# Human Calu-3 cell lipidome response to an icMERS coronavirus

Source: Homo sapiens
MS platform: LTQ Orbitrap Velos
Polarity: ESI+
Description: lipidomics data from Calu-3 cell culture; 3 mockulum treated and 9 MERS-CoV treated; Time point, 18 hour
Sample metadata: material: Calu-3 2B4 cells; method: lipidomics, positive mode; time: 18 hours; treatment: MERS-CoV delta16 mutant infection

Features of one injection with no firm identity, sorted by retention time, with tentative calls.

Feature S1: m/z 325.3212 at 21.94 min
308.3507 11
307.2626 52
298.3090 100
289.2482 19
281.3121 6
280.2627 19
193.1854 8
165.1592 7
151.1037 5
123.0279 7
Best ion formula, uncertain: C20H41N2O+. This scan alone may not settle the call.

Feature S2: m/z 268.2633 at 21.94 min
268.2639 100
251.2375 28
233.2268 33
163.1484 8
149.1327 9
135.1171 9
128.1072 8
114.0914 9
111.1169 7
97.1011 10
Tentatively the lipid FA 17:1 amide (C17H33NO, [M+H]+).
Peaks: 268.2639 C17H34NO+ precursor | 251.2375 C17H31O+ (loss of NH3) | 233.2268 C17H29+ (loss of H2O + NH3) | 135.1171 C10H15+ | 128.1072 C7H14NO+ | 114.0914 C6H12NO+ | 111.1169 C8H15+ | 97.1011 C7H13+

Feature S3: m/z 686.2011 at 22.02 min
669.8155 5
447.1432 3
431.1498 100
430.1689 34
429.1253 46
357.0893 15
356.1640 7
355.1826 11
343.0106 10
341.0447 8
Reads as siloxane background ion. This scan alone may not settle the call.

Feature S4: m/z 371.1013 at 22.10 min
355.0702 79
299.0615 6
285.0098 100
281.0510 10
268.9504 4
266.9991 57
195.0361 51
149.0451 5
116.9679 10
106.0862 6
Reads as siloxane background ion.

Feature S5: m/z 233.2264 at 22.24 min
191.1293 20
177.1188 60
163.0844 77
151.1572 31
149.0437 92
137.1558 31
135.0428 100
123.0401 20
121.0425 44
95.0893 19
The ion is C17H29+. This scan alone may not settle the call. Much of the strong signal is not assigned to this ion.

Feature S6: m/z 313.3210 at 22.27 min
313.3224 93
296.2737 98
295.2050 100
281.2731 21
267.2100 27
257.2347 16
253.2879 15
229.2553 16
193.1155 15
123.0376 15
The ion is C19H41N2O+. This scan alone may not settle the call. Much of the strong signal is not assigned to this ion.

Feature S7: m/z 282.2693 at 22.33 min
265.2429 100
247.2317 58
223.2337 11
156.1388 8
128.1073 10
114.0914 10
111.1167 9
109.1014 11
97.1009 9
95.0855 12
Losses from the precursor: NH3 to 265.2429, H2O + NH3 to 247.2317.

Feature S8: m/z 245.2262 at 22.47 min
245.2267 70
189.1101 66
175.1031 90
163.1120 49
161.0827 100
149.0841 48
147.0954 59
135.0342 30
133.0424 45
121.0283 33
Best ion formula, uncertain: C18H29+. Another ion of the same compound would help confirm this. Much of the strong signal is not assigned to this ion.

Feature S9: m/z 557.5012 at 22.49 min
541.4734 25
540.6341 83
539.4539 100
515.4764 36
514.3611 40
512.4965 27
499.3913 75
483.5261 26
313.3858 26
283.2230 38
The ion is C34H66N2NaO2+. Another ion of the same compound would help confirm this. Much of the strong signal is not assigned to this ion.

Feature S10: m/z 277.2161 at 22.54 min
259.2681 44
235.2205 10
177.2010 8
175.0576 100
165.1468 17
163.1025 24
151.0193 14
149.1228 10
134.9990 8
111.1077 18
The ion is C18H29O2+. This scan alone may not settle the call. Much of the strong signal is not assigned to this ion.

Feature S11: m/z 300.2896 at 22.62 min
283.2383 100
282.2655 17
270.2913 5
The ion is C18H38NO2+. Much of the strong signal is not assigned to this ion.

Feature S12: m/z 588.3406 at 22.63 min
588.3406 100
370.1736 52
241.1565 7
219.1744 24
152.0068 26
Likely CC(C)(C)c1cc(Cn2c(=O)[nH]c(=O)n(Cc3cc(C(C)(C)C)c(O)c(C(C)(C)C)c3)c2=O)cc(C(C)(C)C)c1O (C33H47N3O5, [M+Na]+).
Peaks: 588.3406 C33H47N3NaO5+ precursor | 370.1736 C18H25N3NaO4+ | 241.1565 C15H22NaO+ | 219.1744 C15H23O+ | 152.0068 C3H3N3NaO3+
Ranked candidates for C33H47N3O5 [M+Na]+: CC(C)(C)c1cc(Cn2c(=O)[nH]c(=O)n(Cc3cc(C(C)(C)C)c(O)c(C(C)(C)C)c3)c2=O)cc(C(C)(C)C)c1O: 0.75 | none of these: 0.25

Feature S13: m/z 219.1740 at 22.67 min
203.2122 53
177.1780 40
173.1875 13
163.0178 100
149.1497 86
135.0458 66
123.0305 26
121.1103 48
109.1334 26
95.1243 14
Best ion formula, uncertain: C15H23O+. This scan alone may not settle the call. Much of the strong signal is not assigned to this ion.

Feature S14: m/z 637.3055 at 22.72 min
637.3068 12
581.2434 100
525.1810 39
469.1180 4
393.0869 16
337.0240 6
Best ion formula, uncertain: C33H51O8P2+. Another ion of the same compound would help confirm this.
Peaks: 637.3068 C33H51O8P2+ precursor | 581.2434 C29H43O8P2+ (loss of C4H8) | 525.1810 C25H35O8P2+ | 469.1180 C21H27O8P2+ | 393.0869 C15H23O8P2+ | 337.0240 C11H15O8P2+

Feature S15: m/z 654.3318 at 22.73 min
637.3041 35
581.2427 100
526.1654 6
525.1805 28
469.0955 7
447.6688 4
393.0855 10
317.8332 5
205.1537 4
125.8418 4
Best ion formula, uncertain: C33H54NO8P2+.
Peaks: 637.3041 C33H51O8P2+ (loss of NH3) | 581.2427 C29H43O8P2+ (loss of C4H11N) | 525.1805 C25H35O8P2+ | 393.0855 C15H23O8P2+
Ranked candidates for C33H50O8P2 [M+NH4]+: CC(C)(C)c1ccc(OP2(=O)OCC3(CO2)COP(=O)(Oc2ccc(C(C)(C)C)cc2C(C)(C)C)OC3)c(C(C)(C)C)c1: 0.33 | none of these: 0.67

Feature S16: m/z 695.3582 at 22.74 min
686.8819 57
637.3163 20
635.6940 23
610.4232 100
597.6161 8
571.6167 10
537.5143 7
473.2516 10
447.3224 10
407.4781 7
Best ion formula, uncertain: C35H57N2O8P2+. Another ion of the same compound would help confirm this. Much of the strong signal is not assigned to this ion.

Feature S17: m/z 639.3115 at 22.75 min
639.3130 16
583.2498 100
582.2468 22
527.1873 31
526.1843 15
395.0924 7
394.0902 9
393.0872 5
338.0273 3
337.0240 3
Losses from the precursor: C4H8 to 583.2498. Formula candidates: C31H47N2O12+ (65% of fragment height).

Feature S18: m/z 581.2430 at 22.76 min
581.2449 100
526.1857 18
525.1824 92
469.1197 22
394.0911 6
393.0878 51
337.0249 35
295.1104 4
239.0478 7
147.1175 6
Losses from the precursor: C4H8 to 525.1824. Fragments with one fitting formula: 147.1175 C11H15+.

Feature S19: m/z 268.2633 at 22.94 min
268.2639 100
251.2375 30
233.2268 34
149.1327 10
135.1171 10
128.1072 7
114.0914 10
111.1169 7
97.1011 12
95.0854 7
Tentatively the lipid FA 17:1 amide (C17H33NO, [M+H]+).
Peaks: 268.2639 C17H34NO+ precursor | 251.2375 C17H31O+ (loss of NH3) | 233.2268 C17H29+ (loss of H2O + NH3) | 135.1171 C10H15+ | 128.1072 C7H14NO+ | 114.0914 C6H12NO+ | 111.1169 C8H15+ | 97.1011 C7H13+ | 95.0854 C7H11+

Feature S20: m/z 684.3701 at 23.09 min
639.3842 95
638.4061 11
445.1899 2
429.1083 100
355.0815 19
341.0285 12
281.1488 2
Reads as siloxane background ion. This scan alone may not settle the call.

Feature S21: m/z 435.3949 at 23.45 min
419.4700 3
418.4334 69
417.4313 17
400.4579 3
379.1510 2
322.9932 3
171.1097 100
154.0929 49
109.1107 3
The ion is C27H51N2O2+. This scan alone may not settle the call. Much of the strong signal is not assigned to this ion.

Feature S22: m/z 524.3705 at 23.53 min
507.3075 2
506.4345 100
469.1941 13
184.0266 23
The ion is C26H55NO7P+. This scan alone may not settle the call. Much of the strong signal is not assigned to this ion.

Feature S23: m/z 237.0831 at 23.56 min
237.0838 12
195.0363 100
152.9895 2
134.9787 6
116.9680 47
Likely calcium adduct ion: CaC8H21O3S+.

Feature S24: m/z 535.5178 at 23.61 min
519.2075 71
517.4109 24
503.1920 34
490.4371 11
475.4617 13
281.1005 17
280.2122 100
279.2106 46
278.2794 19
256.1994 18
Best ion formula, uncertain: C34H67N2O2+. This scan alone may not settle the call. Much of the strong signal is not assigned to this ion.

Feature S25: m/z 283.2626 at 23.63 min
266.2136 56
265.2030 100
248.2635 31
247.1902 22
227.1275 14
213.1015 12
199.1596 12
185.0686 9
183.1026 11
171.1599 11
The ion is C18H35O2+. This scan alone may not settle the call. Much of the strong signal is not assigned to this ion.

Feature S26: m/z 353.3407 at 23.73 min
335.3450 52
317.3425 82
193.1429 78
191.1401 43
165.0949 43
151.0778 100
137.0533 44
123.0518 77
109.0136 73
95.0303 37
No confident match or formula.

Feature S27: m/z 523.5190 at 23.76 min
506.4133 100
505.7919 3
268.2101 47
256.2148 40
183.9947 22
Best ion formula, uncertain: C33H67N2O2+. This scan alone may not settle the call. Much of the strong signal is not assigned to this ion.

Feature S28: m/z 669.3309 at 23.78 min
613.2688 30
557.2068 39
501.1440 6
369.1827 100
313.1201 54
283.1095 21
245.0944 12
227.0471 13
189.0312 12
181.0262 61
Losses from the precursor: C4H8 to 613.2688. Formula candidates: C41H46N2NaO5+ (100% of fragment height).

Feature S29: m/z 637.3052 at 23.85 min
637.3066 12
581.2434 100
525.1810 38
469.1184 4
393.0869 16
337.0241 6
Losses from the precursor: C4H8 to 581.2434. Formula candidates: C29H49O15+ (92% of fragment height). Assuming C29H49O15+: assigned ions: 581.2434 C25H41O15+, 525.1810 C21H33O15+, 469.1184 C17H25O15+, 393.0869 C11H21O15+, 337.0241 C7H13O15+.

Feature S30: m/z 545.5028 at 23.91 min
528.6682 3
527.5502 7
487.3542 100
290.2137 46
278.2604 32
Best ion formula, uncertain: C33H66N2NaO2+. Another ion of the same compound would help confirm this. Much of the strong signal is not assigned to this ion.

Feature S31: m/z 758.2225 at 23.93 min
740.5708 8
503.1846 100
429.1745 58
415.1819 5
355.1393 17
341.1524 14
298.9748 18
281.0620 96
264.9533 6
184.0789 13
Reads as siloxane background ion. This scan alone may not settle the call.

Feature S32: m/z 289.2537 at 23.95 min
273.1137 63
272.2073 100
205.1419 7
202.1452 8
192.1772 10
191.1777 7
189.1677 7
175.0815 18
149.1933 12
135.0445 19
Best ion formula, uncertain: C20H33O+. This scan alone may not settle the call. Much of the strong signal is not assigned to this ion.

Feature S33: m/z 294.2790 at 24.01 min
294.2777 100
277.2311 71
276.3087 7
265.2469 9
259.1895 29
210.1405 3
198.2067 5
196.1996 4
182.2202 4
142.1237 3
The ion is C19H36NO+. This scan alone may not settle the call.

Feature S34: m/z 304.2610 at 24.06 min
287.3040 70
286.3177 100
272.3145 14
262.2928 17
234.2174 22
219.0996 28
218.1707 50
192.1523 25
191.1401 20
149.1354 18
The ion is C18H35NNaO+. Another ion of the same compound would help confirm this.
